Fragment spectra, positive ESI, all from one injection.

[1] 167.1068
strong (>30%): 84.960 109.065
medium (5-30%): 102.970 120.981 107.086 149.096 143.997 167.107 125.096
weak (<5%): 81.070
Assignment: C10H15O2+; most likely C10H14O2 as [M+H]+. No structure assigned. Much of the strong signal is not assigned to this ion. Elutes at 2.0 min.

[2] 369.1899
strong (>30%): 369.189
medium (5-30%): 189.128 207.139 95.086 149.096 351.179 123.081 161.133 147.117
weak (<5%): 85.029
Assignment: Mass differences fit H2O to 351.179, C6H10O5 to 207.139, C6H12O6 to 189.128. Fragments with one fitting formula: 161.133 C12H17+, 149.096 C10H13O+, 147.117 C11H15+, 95.086 C7H11+, 85.029 C4H5O2+. Elutes at 2.0 min.

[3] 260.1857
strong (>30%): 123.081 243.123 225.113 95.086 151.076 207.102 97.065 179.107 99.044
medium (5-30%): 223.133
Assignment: C13H26NO4+; most likely C13H22O4 as [M+NH4]+. No structure assigned. Elutes at 2.0 min.
Peaks: m/z 179.107 C11H15O2+ (loss of C2H11NO2); m/z 99.044 C5H7O2+; m/z 97.065 C6H9O+; m/z 95.086 C7H11+

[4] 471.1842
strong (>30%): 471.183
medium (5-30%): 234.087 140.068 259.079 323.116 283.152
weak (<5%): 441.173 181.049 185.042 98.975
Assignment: C20H32NaO11+; most likely C20H32O11 as [M+Na]+. No structure assigned. This scan alone may not settle the call. Elutes at 2.1 min.
Peaks: m/z 471.183 C20H32NaO11+ precursor; m/z 441.173 C19H30NaO10+ (loss of CH2O); m/z 283.152 C13H24NaO5+; m/z 259.079 C9H16NaO7+; m/z 234.087 C11H15NaO4+•; m/z 185.042 C6H10NaO5+; m/z 181.049 C9H9O4+
Candidates for C20H32O11 [M+Na]+, with the chance of each: COc1cc(CCCO)cc(OC)c1OC(CO)COC1OC(CO)C(O)C(O)C1O (in silico) (11%); COc1cc(OC(CO)COC2OC(CO)C(O)C(O)C2O)c(OC)cc1CCCO (9%); something else (80%)

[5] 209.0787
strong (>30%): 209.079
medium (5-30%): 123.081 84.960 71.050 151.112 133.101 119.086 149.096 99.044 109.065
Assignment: Tentative composition C9H14NaO4+. Elutes at 2.1 min.
Peaks: m/z 209.079 C9H14NaO4+ precursor; m/z 109.065 C7H9O+; m/z 99.044 C5H7O2+; m/z 71.050 C4H7O+

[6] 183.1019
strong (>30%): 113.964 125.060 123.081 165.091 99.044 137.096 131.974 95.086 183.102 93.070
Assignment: C10H15O3+; most likely C10H14O3 as [M+H]+. No structure assigned. Elutes at 2.0 min.
Peaks: m/z 183.102 C10H15O3+ precursor; m/z 165.091 C10H13O2+ (loss of H2O); m/z 137.096 C9H13O+ (loss of CH2O2); m/z 125.060 C7H9O2+ (loss of C3H6O); m/z 99.044 C5H7O2+ (loss of C5H8O); m/z 95.086 C7H11+ (loss of C3H4O3); m/z 93.070 C7H9+ (loss of C3H6O3)

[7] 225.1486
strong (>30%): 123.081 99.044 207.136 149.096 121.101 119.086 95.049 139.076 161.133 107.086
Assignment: C13H21O3+; most likely C13H20O3 as [M+H]+. No structure assigned. Elutes at 2.0 min.
Peaks: m/z 161.133 C12H17+ (loss of CH2O2 + H2O); m/z 149.096 C10H13O+ (loss of C3H8O2); m/z 139.076 C8H11O2+ (loss of C5H10O); m/z 119.086 C9H11+; m/z 107.086 C8H11+; m/z 99.044 C5H7O2+; m/z 95.049 C6H7O+

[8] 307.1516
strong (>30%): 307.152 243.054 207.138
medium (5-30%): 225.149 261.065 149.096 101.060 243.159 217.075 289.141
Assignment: C15H24NaO5+; most likely C15H24O5 as [M+Na]+. No structure assigned. Elutes at 2.0 min.
Peaks: m/z 307.152 C15H24NaO5+ precursor; m/z 289.141 C15H22NaO4+ (loss of H2O); m/z 243.159 C13H23O4+ (loss of C2HNaO); m/z 225.149 C13H21O3+ (loss of C2H3NaO2); m/z 207.138 C13H19O2+; m/z 149.096 C10H13O+; m/z 101.060 C5H9O2+

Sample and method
Sample origin: Homo sapiens
Mass spectrometer: Q Exactive
Preparation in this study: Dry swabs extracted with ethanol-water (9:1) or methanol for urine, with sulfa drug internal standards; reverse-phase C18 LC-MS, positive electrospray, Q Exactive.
This injection: method: C18 positive ESI, Q Exactive; material: arm skin; clinical group: healthy; extract: ethanol-water (9:1)
Project: Amerindians UrbanizationGradient
